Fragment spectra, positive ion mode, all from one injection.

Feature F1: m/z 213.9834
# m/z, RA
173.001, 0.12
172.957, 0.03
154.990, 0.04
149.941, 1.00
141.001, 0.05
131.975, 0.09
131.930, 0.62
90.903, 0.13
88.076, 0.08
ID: Likely inorganic or metal-containing ion. Estimated probability 0.80. Elutes at 321 s.

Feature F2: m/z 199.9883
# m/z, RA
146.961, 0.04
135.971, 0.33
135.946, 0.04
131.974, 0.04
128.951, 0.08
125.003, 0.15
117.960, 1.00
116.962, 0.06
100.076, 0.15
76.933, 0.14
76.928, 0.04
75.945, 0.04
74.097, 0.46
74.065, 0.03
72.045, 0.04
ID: Likely inorganic or metal-containing ion. Estimated probability 0.80. Elutes at 324 s.

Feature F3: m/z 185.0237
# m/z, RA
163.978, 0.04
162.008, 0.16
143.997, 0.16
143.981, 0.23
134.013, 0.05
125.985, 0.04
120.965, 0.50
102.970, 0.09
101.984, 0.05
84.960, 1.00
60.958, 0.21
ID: Likely inorganic or metal-containing ion. Estimated probability 0.80. Elutes at 327 s.

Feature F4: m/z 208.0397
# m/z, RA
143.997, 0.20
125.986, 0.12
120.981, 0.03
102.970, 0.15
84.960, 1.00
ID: Probably not a sample metabolite as such: calcium adduct ion, CaC7H10N3O2+. Estimated probability 0.80. Elutes at 326 s.

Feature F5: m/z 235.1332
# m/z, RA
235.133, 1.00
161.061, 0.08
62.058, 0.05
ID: Tentative composition C14H19O3+. A better scan would help confirm this. Estimated probability 0.72. Elutes at 326 s.
Possible structures for C14H18O3 [M+H]+ (probability): 0.17 7-(3-methylbutyl)-1,5-benzodioxepin-3-one, CC(C)CCc1ccc2c(c1)OCC(=O)CO2; 0.83 other
Fragment ions: 161.061 C10H9O2+ loss of C4H10O; 235.133 C14H19O3+ (precursor)

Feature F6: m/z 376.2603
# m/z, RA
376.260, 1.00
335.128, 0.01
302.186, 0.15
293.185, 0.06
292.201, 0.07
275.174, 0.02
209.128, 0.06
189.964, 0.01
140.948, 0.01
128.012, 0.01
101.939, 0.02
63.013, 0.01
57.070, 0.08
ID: Likely CC(C)(C)C(=O)Nc1cc(NC(=O)C(C)(C)C)cc(NC(=O)C(C)(C)C)c1 (C21H33N3O3, [M+H]+). Estimated probability 0.74. Elutes at 320 s.
Possible structures for C21H33N3O3 [M+H]+ (probability): 0.74 CC(C)(C)C(=O)Nc1cc(NC(=O)C(C)(C)C)cc(NC(=O)C(C)(C)C)c1; 0.26 other
Fragment ions: 57.070 C4H9+; 209.128 C11H17N2O2+ loss of C10H17NO; 292.201 C16H26N3O2+ loss of C5H8O; 293.185 C16H25N2O3+ loss of C5H9N; 302.186 C17H24N3O2+ loss of C4H10O; 376.260 C21H34N3O3+ (precursor)

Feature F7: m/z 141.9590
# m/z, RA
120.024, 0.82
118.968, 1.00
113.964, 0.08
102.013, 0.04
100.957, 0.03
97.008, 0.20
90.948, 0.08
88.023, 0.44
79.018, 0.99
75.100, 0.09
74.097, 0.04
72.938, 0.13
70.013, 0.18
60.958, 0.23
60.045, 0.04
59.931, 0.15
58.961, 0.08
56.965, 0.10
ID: Likely inorganic or metal-containing ion. A better scan would help confirm this. Estimated probability 0.78. Elutes at 331 s.

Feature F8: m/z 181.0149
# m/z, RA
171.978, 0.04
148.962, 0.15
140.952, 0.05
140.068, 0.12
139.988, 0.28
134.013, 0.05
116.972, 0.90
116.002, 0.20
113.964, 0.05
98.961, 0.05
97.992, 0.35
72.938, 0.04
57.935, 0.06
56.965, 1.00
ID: Likely inorganic or metal-containing ion. Estimated probability 0.80. Elutes at 319 s.

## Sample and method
MS platform: Q Exactive
Method: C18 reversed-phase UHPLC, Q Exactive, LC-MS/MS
Material: Sigma chemical standard mixture
Run type: standard
Title: ONR - Primary - Standards
Keywords: metabolomics, ONR, SEED, Standards
